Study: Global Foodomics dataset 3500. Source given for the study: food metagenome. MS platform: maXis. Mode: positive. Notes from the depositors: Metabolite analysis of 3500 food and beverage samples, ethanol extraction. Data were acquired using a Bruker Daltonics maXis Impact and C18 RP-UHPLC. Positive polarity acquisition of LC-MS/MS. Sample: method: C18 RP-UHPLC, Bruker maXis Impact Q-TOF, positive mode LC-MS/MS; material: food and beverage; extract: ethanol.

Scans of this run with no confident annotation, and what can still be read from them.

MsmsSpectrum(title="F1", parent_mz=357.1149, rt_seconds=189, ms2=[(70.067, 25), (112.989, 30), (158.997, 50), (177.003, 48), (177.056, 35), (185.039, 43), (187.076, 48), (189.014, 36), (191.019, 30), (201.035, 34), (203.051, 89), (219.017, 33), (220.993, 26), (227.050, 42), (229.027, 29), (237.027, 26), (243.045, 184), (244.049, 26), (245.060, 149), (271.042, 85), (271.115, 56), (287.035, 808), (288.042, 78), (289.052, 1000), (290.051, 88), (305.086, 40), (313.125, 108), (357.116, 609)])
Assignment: Ion C14H22NaO9+, likely [M+Na]+ of C14H22O9; structure open.
Peak formulas, by exact mass: 203.051 C6H12NaO6+ (C8H10O3 lost); 227.050 C8H12NaO6+ (C6H10O3 lost); 243.045 C8H12NaO7+ (C6H10O2 lost); 287.035 C9H12NaO9+ (C5H10 lost); 289.052 C9H14NaO9+ (C5H8 lost); 305.086 C12H17O9+ (C2H5Na lost); 313.125 C13H22NaO7+ (CO2 lost); 357.116 precursor
Possible structures for C14H22O9 [M+Na]+ (probability): C=CC(C)(C)OC1OC(COC(=O)CC(=O)O)C(O)C(O)C1O (in silico) (0.09); CC(C)=CCOC1OC(COC(=O)CC(=O)O)C(O)C(O)C1O (in silico) (0.03); other (0.88)

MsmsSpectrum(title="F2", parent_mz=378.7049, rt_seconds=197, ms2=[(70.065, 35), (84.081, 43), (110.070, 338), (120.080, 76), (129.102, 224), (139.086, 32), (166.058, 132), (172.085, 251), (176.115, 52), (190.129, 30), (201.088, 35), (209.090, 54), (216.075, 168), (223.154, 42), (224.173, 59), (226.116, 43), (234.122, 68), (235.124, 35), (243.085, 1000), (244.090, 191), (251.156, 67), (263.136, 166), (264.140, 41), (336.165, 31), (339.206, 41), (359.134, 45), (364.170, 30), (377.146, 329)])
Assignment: Fragments with one fitting formula: 172.085 C10H10N3+, 120.080 C8H10N+, 110.070 C5H8N3+. Commonly read as 110.070 (histidine immonium), though other structures fit. No confident formula. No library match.

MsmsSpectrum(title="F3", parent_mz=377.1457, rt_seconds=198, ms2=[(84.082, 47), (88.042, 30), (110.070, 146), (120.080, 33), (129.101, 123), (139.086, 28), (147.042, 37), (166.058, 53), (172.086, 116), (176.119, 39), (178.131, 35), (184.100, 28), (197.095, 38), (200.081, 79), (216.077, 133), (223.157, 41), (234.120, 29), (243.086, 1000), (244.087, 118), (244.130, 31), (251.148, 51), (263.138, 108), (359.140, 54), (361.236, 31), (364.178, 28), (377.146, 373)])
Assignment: Tentatively Riboflavin, Cc1cc2nc3c(=O)[nH]c(=O)nc-3n(CC(O)C(O)C(O)CO)c2cc1C (C17H20N4O6, [M+H]+). Class: Pteridines and derivatives.
Peak formulas, by exact mass: 110.070 C5H8N3+; 129.101 C6H13N2O+; 172.086 C10H10N3+; 200.081 C11H10N3O+ (C6H11NO5 lost); 263.138 C14H19N2O3+ (C3H2N2O3 lost); 377.146 precursor
Possible structures for C17H20N4O6 [M+H]+ (probability): Riboflavin, Cc1cc2nc3c(=O)[nH]c(=O)nc-3n(CC(O)C(O)C(O)CO)c2cc1C (0.67); Cc1cc2nc3[nH]c(=O)n(CC(O)C(O)C(O)CO)c(=O)c3nc2cc1C (0.10); Cc1cc2nc(-c3nnco3)c(=O)n(CC(O)C(O)C(O)CO)c2cc1C (0.07); Cc1cccc2c1nc1c(=O)n(C)c(=O)nc-1n2CC(O)C(O)C(O)CO (0.04); other (0.12)

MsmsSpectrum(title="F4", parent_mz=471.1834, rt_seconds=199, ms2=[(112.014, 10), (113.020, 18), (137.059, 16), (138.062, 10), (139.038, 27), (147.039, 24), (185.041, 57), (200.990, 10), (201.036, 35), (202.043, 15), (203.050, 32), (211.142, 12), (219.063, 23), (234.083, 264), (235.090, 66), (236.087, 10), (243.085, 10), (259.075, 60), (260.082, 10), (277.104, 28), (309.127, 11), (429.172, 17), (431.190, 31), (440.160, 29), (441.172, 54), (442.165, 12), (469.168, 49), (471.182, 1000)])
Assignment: Ion C20H32NaO11+, likely [M+Na]+ of C20H32O11; structure open.

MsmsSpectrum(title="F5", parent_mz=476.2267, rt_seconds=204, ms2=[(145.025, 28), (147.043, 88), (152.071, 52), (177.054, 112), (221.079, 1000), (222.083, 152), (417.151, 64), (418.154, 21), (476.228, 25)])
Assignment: Ion formula probably C25H34NO8+.
Peak formulas, by exact mass: 147.043 C9H7O2+; 177.054 C10H9O3+; 221.079 C12H13O4+; 417.151 C22H25O8+ (C3H9N lost); 476.228 precursor

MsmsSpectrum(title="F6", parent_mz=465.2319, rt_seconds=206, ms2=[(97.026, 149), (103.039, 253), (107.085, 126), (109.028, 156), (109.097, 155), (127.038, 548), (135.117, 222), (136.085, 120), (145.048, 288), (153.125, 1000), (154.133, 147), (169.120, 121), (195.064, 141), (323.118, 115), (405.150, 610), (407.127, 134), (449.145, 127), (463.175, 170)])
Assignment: Fragments with one fitting formula: 135.117 C10H15+, 107.085 C8H11+, 103.039 C4H7O3+. No confident formula. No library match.

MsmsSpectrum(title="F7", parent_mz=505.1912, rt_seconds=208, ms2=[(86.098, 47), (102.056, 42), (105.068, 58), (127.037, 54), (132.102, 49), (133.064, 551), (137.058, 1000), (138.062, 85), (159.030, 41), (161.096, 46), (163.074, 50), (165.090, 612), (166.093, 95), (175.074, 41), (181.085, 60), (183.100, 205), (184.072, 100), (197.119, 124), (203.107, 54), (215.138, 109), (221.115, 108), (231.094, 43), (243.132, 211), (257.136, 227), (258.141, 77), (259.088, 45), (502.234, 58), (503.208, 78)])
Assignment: Ion C22H33O13+, likely [M+H]+ of C22H32O13; structure open.
Peak formulas, by exact mass: 127.037 C6H7O3+; 133.064 C9H9O+; 137.058 C8H9O2+; 161.096 C11H13O+; 163.074 C10H11O2+; 165.090 C10H13O2+; 175.074 C11H11O2+; 181.085 C10H13O3+; 183.100 C10H15O3+; 184.072 C9H12O4+•; 203.107 C13H15O2+; 221.115 C13H17O3+; 257.136 C13H21O5+
Possible structures for C22H32O13 [M+H]+ (probability): COc1cc(CCCO)ccc1OC(CO)COC1OC(COC(=O)CC(=O)O)C(O)C(O)C1O (in silico) (0.18); other (0.82)

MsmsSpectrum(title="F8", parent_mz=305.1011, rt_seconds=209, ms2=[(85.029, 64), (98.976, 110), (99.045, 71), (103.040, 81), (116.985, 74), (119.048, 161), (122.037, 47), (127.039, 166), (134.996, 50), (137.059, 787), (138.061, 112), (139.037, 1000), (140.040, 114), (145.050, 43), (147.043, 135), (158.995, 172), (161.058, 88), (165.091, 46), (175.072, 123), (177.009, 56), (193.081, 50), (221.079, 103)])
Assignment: Fragments with one fitting formula: 127.039 C6H7O3+, 85.029 C4H5O2+. No confident formula. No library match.

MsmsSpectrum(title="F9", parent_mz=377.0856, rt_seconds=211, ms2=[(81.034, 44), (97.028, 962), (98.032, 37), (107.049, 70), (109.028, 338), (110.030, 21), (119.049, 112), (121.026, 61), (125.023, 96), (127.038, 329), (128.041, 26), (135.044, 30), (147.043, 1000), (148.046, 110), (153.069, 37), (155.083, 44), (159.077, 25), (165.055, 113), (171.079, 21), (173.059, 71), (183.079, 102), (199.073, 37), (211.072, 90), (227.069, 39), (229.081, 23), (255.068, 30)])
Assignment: Ion formula probably C18H17O9+.
Peak formulas, by exact mass: 97.028 C5H5O2+; 107.049 C7H7O+; 109.028 C6H5O2+; 119.049 C8H7O+; 125.023 C6H5O3+; 127.038 C6H7O3+; 147.043 C9H7O2+; 165.055 C9H9O3+; 173.059 C11H9O2+; 183.079 C13H11O+ (C5H6O8 lost)

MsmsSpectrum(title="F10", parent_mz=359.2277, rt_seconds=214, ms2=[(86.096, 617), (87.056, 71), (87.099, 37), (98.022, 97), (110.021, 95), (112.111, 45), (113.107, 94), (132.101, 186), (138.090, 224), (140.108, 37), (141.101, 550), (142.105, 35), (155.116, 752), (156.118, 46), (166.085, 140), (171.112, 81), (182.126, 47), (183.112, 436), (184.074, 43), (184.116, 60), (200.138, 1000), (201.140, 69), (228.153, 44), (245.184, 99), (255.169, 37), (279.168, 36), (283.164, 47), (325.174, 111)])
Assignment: Ion C16H31N4O5+, likely [M+H]+ of C16H30N4O5; structure open. Class: Polypeptides.
Peak formulas, by exact mass: 86.096 C5H12N+; 112.111 C7H14N+; 113.107 C6H13N2+; 132.101 C6H14NO2+; 138.090 C8H12NO+; 141.101 C7H13N2O+; 155.116 C8H15N2O+; 166.085 C9H12NO2+ (C7H19N3O3 lost); 171.112 C8H15N2O2+ (C8H16N2O3 lost); 183.112 C9H15N2O2+ (C7H16N2O3 lost); 184.074 C12H10NO+ (C4H21N3O4 lost); 200.138 C9H18N3O2+ (C7H13NO3 lost); 245.184 C12H25N2O3+ (C4H6N2O2 lost); 283.164 C14H23N2O4+ (C2H8N2O lost)
Possible structures for C16H30N4O5 [M+H]+ (probability): Asn-Leu-Leu, CC(C)CC(NC(=O)C(CC(C)C)NC(=O)C(N)CC(N)=O)C(=O)O (0.30); other (0.70)

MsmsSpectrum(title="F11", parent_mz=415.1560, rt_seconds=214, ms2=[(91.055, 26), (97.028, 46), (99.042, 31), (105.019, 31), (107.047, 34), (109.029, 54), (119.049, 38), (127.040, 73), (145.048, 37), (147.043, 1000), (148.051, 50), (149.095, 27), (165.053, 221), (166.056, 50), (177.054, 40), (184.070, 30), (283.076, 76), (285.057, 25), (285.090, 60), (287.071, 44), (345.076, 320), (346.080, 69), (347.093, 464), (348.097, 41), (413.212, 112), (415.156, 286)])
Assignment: Ion C17H28NaO10+, likely [M+Na]+ of C17H28O10; structure open. A better scan would help confirm this.
Peak formulas, by exact mass: 97.028 C5H5O2+; 147.043 C9H7O2+; 165.053 C9H9O3+; 283.076 C11H16NaO7+ (C6H12O3 lost); 287.071 C10H16NaO8+ (C7H12O2 lost); 345.076 C12H18NaO10+ (C5H10 lost); 347.093 C12H20NaO10+ (C5H8 lost); 415.156 precursor
Possible structures for C17H28O10 [M+Na]+ (probability): C=CC(C)(C)OC1OC(COC(=O)CC(C)(O)CC(=O)O)C(O)C(O)C1O (in silico) (0.11); CC(C)=CCOC1OC(COC(=O)CC(C)(O)CC(=O)O)C(O)C(O)C1O (in silico) (0.03); other (0.86)

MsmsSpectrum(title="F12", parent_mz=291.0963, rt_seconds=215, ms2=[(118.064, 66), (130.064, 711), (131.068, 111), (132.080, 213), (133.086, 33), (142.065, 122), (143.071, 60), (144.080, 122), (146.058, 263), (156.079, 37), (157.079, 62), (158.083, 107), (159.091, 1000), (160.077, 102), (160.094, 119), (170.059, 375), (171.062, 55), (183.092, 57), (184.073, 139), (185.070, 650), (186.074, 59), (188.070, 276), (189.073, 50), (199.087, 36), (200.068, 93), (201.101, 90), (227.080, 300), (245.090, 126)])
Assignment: Tentatively Malonyltryptophan, O=C(O)CC(=O)NC(Cc1c[nH]c2ccccc12)C(=O)O (C14H14N2O5, [M+H]+). Class: Carboxylic acids and derivatives.
Peak formulas, by exact mass: 118.064 C8H8N+ (C6H7NO5 lost); 130.064 C9H8N+ (C5H7NO5 lost); 132.080 C9H10N+ (C5H5NO5 lost); 142.065 C10H8N+ (C4H7NO5 lost); 144.080 C10H10N+ (C4H5NO5 lost); 146.058 C9H8NO+ (C5H7NO4 lost); 158.083 C10H10N2+•; 159.091 C10H11N2+ (C4H4O5 lost); 170.059 C11H8NO+ (C3H7NO4 lost); 185.070 C11H9N2O+ (C3H6O4 lost); 188.070 C11H10NO2+ (C3H5NO3 lost); 200.068 C12H10NO2+ (C2H5NO3 lost); 201.101 C12H13N2O+ (C2H2O4 lost); 227.080 C13H11N2O2+ (CH2O2 + H2O lost); 245.090 C13H13N2O3+ (CH2O2 lost)
Possible structures for C14H14N2O5 [M+H]+ (probability): Malonyltryptophan, O=C(O)CC(=O)NC(Cc1c[nH]c2ccccc12)C(=O)O (0.66); other (0.34)

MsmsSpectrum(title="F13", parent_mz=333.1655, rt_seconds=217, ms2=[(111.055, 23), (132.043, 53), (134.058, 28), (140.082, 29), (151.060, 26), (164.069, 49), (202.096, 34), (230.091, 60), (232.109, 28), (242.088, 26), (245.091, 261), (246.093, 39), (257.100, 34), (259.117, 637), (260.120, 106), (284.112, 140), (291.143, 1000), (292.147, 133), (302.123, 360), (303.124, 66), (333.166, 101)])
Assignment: Ion C15H21N6O3+, likely [M+H]+ of C15H20N6O3; structure open.
Peak formulas, by exact mass: 132.043 C8H6NO+; 230.091 C12H12N3O2+ (C3H9N3O lost); 245.091 C13H13N2O3+ (C2H8N4 lost); 259.117 C13H15N4O2+ (C2H6N2O lost); 284.112 C14H14N5O2+ (CH7NO lost); 291.143 C14H19N4O3+ (CH2N2 lost); 302.123 C14H16N5O3+ (CH5N lost); 333.166 precursor

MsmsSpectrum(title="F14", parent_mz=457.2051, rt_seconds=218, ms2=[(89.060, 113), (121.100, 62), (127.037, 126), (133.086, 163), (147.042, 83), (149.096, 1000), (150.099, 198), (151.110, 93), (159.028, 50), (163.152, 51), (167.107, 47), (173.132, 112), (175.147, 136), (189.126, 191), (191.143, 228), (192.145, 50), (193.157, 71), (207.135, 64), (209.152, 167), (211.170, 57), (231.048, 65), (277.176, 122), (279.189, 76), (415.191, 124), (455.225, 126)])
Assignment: Neutral losses: C2H2O to 415.191. Fragments with one fitting formula: 173.132 C13H17+, 149.096 C10H13O+, 121.100 C9H13+, 89.060 C4H9O2+. No confident formula. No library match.

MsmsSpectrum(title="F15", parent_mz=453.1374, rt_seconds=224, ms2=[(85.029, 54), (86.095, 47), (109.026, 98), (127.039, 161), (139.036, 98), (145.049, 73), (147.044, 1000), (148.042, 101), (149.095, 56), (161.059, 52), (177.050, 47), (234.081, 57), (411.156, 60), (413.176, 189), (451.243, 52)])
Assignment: Ion formula probably C19H26NaO11+.
Peak formulas, by exact mass: 85.029 C4H5O2+; 109.026 C4H6NaO2+; 127.039 C6H7O3+; 139.036 C5H8NaO3+; 145.049 C6H9O4+; 147.044 C9H7O2+; 149.095 C10H13O+; 161.059 C10H9O2+; 177.050 C8H10NaO3+
